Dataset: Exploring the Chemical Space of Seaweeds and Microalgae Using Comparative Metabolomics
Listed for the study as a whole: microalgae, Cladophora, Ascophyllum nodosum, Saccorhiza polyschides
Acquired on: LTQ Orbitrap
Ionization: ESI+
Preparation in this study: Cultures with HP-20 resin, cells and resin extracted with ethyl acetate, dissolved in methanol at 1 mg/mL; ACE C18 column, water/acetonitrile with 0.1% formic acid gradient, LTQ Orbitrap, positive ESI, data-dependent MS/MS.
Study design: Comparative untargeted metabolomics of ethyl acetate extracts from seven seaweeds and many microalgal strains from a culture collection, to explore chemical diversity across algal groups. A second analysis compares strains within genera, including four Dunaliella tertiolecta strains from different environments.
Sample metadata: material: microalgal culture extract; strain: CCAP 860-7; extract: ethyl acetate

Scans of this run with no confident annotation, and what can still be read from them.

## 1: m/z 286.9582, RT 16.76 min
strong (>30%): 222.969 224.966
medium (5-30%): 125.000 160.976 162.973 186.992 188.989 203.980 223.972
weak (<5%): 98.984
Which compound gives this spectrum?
Ion formula probably C6H13Cl3O4P+. What was isolated is the M+2 isotope of that ion.

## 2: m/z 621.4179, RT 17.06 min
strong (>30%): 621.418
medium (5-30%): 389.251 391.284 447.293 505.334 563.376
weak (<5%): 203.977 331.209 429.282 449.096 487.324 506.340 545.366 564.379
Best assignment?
Main product ions: 563.376 C27H56NaO10+, 505.334 C24H50NaO9+, 447.293 C21H44NaO8+, 389.251 C18H38NaO7+. [M+Na]+ of C30H62O11, probably PPG (10), CC(O)COC(C)COC(C)COC(C)COC(C)COC(C)COC(C)COC(C)COC(C)COC(C)CO.
Possible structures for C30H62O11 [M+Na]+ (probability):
- PPG (10), CC(O)COC(C)COC(C)COC(C)COC(C)COC(C)COC(C)COC(C)COC(C)COC(C)CO (0.73)
- CC(O)COC(C)COC(C)COC(C)COC(C)COCC(C)OCC(C)OCC(C)OCC(C)OCC(C)O (0.05)
- none of these (0.22)

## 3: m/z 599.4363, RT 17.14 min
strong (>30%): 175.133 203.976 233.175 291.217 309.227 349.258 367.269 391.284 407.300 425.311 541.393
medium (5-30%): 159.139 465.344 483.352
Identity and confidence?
[M+H]+ of C30H62O11; best candidate, uncertain: PPG (10), CC(O)COC(C)COC(C)COC(C)COC(C)COC(C)COC(C)COC(C)COC(C)COC(C)CO. Class: Organooxygen compounds.
Possible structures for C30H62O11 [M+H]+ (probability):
- PPG (10), CC(O)COC(C)COC(C)COC(C)COC(C)COC(C)COC(C)COC(C)COC(C)COC(C)CO (0.68)
- none of these (0.32)

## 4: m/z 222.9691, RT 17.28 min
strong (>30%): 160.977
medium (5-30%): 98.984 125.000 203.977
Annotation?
Ion formula probably C4H10Cl2O4P+. Possibly formed in the source.

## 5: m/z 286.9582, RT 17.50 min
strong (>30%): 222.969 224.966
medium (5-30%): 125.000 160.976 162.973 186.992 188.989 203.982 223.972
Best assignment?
Ion formula probably C6H13Cl3O4P+. What was isolated is the M+2 isotope of that ion.

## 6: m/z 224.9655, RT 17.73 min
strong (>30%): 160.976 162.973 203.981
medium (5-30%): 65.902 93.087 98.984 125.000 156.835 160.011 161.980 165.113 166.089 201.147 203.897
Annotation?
Likely inorganic or metal-containing ion.

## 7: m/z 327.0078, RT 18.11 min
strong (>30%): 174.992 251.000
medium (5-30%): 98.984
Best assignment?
Ion C9H19Cl3O4P+, likely [M+H]+ of C9H18Cl3O4P; structure open.
Possible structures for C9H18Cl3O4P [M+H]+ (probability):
- Tris(1-chloro-2-propyl)phosphate, CC(CCl)OP(=O)(OC(C)CCl)OC(C)CCl (0.30)
- bis(1-chloropropan-2-yl) 2-chloropropyl phosphate, CC(Cl)COP(=O)(OC(C)CCl)OC(C)CCl (0.03)
- none of these (0.67)

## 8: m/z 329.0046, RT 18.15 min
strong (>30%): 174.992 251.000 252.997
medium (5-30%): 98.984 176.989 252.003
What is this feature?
Ion formula probably C9H19Cl3O4P+. What was isolated is the M+2 isotope of that ion.

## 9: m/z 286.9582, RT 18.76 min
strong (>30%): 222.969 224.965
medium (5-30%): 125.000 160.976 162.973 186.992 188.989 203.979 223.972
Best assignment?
Ion formula probably C6H13Cl3O4P+. What was isolated is the M+2 isotope of that ion.

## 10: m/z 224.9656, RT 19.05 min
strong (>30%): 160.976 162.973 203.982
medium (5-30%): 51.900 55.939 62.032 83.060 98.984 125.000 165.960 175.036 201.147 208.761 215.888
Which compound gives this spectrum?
Likely inorganic or metal-containing ion.

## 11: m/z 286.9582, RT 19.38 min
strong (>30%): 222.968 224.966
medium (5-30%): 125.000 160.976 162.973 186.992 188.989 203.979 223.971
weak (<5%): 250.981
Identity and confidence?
Ion formula probably C6H13Cl3O4P+. What was isolated is the M+2 isotope of that ion.

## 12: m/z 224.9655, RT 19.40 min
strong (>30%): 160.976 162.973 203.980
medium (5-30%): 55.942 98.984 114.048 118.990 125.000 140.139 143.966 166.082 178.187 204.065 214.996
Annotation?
Likely inorganic or metal-containing ion.

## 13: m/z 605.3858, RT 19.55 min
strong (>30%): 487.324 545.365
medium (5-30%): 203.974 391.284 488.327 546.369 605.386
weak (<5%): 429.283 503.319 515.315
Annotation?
Fragment formulas: 545.365 C27H54NaO9+, 487.324 C24H48NaO8+, 429.283 C21H42NaO7+. Ion formula probably C29H58NaO11+.
Possible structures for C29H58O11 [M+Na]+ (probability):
- CC(=O)OC(C)COC(C)COC(C)COC(C)COC(C)COC(C)COC(C)COC(C)COC(C)CO (in silico) (0.14)
- none of these (0.86)

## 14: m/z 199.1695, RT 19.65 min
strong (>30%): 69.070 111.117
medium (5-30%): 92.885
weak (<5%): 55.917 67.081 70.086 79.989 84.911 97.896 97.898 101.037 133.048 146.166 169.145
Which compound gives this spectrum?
The ion is C12H23O2+. This scan alone may not settle the call.
Possible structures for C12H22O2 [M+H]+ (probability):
- 1-Octen-3-yl butyrate, C=CC(CCCCC)OC(=O)CCC (0.19)
- none of these (0.81)

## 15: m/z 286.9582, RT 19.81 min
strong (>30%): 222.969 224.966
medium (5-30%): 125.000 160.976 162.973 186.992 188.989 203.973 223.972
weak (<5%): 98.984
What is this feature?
The ion is C6H13Cl3O4P+. What was isolated is the M+2 isotope of that ion.
